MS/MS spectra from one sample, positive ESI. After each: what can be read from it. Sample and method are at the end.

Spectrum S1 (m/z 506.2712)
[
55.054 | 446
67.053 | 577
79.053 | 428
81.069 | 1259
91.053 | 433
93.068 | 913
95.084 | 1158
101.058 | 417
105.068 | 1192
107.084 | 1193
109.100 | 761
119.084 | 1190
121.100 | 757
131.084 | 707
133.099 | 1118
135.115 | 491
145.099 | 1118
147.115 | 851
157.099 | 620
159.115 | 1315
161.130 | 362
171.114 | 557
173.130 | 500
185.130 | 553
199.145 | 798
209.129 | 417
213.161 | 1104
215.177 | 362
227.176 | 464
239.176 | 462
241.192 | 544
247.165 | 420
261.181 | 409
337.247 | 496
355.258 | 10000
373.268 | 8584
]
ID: Tentative composition C25H41NNaO8+. This ion alone may not settle the call. Observed at 6.2 min.

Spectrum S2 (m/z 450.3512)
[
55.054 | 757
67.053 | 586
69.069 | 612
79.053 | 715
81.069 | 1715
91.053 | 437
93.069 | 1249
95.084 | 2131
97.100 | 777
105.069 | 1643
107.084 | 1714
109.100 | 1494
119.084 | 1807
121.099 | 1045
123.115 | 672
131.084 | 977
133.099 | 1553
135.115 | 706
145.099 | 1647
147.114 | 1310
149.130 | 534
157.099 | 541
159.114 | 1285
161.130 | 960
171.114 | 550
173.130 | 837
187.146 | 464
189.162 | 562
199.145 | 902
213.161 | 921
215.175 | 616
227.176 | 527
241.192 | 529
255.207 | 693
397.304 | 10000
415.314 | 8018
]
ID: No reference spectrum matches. Formula: undetermined. Mass differences fit H2O + NH3 to 415.314. Small ions: 55.054 C4H7+. Observed at 6.3 min.

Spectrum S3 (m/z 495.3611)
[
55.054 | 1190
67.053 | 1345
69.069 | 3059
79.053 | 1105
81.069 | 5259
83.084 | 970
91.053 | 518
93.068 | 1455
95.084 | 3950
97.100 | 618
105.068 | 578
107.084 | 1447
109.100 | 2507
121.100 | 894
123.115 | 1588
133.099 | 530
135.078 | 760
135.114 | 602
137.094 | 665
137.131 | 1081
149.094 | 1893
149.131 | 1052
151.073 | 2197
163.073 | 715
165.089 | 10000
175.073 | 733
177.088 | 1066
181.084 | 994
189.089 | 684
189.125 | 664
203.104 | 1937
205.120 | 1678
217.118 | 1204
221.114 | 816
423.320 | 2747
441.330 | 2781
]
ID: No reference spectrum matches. Formula: undetermined. Mass differences fit 3 H2O to 441.330. Small ions: 55.054 C4H7+. Observed at 6.5 min.

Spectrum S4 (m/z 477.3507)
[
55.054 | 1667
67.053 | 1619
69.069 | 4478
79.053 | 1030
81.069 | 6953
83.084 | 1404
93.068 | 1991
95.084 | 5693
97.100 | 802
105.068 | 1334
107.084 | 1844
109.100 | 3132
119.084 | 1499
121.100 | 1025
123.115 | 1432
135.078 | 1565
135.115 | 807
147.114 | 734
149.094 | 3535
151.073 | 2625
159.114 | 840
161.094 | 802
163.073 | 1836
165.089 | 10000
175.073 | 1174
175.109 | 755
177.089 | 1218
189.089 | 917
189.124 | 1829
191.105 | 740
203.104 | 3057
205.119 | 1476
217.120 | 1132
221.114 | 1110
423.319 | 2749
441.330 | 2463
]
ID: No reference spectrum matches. Formula: undetermined. Mass differences fit 2 H2O to 441.330, 3 H2O to 423.319. Small ions: 55.054 C4H7+. Observed at 6.5 min.

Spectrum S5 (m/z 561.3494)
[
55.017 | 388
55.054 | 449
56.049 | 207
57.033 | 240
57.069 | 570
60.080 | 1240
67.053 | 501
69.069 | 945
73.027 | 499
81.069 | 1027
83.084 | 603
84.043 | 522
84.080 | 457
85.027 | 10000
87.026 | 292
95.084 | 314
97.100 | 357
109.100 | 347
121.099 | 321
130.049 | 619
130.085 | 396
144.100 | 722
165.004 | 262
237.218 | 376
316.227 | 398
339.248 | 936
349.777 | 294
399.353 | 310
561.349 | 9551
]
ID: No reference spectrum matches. Formula: undetermined. Small ions: 60.080 C3H10N+, 57.069 C4H9+. Observed at 6.5 min.

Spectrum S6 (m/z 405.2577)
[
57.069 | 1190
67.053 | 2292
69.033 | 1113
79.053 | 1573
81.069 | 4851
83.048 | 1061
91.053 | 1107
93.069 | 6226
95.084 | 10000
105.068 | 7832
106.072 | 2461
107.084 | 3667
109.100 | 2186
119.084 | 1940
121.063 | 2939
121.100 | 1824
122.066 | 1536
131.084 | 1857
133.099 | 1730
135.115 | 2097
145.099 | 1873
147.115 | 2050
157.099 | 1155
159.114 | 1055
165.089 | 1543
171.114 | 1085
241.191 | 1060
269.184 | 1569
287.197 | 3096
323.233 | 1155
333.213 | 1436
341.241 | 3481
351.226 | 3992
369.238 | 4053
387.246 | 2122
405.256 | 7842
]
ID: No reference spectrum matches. Formula: undetermined. Mass differences fit H2O to 387.246, 3 H2O to 351.226, CH2O2 + H2O to 341.241. Small ions: 57.069 C4H9+. Observed at 6.5 min.

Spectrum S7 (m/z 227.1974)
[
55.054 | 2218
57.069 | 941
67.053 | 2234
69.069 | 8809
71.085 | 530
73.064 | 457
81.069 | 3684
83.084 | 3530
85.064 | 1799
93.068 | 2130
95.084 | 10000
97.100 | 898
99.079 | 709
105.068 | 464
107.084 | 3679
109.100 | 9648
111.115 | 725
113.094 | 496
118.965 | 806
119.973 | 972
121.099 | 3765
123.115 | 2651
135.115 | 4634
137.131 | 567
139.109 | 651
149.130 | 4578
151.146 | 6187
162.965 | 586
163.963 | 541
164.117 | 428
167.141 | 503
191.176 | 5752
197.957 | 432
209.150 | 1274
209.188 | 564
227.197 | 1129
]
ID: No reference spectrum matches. Formula: undetermined. Mass differences fit 2 H2O to 191.176. Observed at 6.6 min.

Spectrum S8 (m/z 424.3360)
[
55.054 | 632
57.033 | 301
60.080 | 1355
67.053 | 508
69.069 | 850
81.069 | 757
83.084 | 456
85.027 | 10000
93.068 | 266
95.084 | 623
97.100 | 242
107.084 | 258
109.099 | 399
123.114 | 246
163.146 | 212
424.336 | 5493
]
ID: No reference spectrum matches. Formula: undetermined. Small ions: 60.080 C3H10N+, 55.054 C4H7+. Observed at 6.9 min.

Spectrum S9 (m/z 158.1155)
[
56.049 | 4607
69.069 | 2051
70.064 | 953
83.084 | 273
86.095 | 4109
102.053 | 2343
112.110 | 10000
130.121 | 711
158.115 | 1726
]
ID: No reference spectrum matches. Formula: undetermined. Mass differences fit CH2O2 to 112.110, C4H8 to 102.053. Small ions: 56.049 C3H6N+. Observed at 6.9 min.

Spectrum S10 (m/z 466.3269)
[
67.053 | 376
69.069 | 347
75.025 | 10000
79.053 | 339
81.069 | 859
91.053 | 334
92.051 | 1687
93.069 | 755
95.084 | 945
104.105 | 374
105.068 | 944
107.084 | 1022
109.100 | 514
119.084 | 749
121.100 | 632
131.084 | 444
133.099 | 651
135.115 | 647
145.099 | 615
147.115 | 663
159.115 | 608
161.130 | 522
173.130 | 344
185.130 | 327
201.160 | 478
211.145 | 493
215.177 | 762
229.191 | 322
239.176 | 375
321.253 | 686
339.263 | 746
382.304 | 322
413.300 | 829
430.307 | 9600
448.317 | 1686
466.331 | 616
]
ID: Tentative composition C23H49NO6P+. A better scan would help confirm this. Observed at 7.0 min.

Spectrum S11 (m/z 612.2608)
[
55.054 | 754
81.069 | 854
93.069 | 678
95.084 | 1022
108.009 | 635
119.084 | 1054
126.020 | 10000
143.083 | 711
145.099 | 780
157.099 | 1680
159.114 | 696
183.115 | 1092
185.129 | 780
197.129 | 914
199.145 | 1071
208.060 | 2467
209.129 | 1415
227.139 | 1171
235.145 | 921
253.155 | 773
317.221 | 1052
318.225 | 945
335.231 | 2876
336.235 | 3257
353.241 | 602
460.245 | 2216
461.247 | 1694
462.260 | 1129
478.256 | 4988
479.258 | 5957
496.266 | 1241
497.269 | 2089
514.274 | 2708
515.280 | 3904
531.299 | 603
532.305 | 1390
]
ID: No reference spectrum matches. Formula: undetermined. Mass differences fit SO3 to 532.305. Small ions: 55.054 C4H7+. Observed at 7.0 min.

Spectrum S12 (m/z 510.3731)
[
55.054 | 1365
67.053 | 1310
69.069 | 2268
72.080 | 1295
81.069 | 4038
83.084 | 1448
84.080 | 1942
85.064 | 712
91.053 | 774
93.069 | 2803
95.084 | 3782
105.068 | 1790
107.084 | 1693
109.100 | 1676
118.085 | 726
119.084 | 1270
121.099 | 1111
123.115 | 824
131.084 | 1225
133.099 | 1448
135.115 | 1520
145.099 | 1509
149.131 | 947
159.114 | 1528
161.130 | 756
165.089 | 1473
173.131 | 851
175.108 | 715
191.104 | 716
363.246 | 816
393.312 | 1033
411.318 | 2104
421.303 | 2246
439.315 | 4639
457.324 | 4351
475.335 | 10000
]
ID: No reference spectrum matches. Formula: undetermined. Mass differences fit H2O + NH3 to 475.335. Small ions: 55.054 C4H7+. Observed at 7.0 min.

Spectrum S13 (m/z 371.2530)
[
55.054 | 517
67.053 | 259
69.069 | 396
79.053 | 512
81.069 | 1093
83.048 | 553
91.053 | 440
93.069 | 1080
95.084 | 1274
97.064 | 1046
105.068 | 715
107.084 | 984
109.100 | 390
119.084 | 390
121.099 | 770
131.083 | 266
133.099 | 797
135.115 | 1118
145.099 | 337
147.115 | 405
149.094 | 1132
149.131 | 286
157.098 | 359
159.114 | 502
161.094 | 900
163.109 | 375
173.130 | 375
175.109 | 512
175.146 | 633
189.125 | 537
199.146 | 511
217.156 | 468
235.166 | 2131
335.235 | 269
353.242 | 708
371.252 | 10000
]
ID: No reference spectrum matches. Formula: undetermined. Mass differences fit H2O to 353.242. Small ions: 55.054 C4H7+. Observed at 7.0 min.

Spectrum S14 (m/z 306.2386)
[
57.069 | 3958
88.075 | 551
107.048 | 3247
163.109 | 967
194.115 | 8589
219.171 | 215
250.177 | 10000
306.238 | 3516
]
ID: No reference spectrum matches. Formula: undetermined. Mass differences fit C4H8 to 250.177. Small ions: 57.069 C4H9+. Observed at 7.0 min.

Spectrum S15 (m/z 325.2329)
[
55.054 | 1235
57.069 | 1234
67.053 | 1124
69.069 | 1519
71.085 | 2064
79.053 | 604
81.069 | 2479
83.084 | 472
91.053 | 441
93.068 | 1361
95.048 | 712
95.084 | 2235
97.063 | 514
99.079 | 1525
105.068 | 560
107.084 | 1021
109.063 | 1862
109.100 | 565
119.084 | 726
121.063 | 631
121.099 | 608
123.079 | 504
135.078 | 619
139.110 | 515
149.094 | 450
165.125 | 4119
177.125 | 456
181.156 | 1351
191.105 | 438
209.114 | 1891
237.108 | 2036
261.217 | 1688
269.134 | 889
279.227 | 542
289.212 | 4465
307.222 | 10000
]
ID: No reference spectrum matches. Formula: undetermined. Mass differences fit H2O to 307.222, 2 H2O to 289.212, CH2O2 + H2O to 261.217. Small ions: 57.069 C4H9+, 55.054 C4H7+. Observed at 7.0 min.

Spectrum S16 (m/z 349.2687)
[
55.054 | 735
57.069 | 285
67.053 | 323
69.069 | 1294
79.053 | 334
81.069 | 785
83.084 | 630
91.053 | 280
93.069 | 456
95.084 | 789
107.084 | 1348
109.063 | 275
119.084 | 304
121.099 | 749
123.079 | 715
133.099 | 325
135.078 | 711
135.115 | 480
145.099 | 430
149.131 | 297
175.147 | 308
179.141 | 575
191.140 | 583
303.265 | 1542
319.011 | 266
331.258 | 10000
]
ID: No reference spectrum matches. Candidate ion formulas, none certain: C17H37N2O5+ 0.40. Mass differences fit H2O to 331.258. Small ions: 55.054 C4H7+. Observed at 7.0 min.

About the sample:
Species: Mus musculus
Acquired on: Q Exactive
Study: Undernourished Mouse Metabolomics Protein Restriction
